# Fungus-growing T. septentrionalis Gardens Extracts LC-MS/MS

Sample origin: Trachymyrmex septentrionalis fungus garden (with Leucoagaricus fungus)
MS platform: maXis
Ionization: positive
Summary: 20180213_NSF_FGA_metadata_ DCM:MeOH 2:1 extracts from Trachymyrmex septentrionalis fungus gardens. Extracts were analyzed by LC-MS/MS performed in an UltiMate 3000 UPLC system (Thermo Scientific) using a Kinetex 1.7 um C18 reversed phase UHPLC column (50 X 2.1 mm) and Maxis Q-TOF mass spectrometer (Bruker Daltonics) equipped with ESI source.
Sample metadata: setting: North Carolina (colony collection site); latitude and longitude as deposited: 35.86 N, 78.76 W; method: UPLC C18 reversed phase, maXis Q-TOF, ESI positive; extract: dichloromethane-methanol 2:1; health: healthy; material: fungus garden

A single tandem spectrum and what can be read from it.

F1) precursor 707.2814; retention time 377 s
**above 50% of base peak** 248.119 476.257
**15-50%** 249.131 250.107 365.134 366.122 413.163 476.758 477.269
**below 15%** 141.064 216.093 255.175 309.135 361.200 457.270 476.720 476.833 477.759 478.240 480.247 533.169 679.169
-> Tentatively Di(propylene glycol) dibenzoate, CC(COCC(C)OC(=O)c1ccccc1)OC(=O)c1ccccc1 or a related isomer (C20H22O5, [2M+Na]+). This ion alone may not settle the call. Estimated probability 0.58.
Assigned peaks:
- 255.175 C18H23O+
- 309.135 C16H21O6+
- 366.122 C23H19NaO3+•
- 457.270 C29H38NaO3+
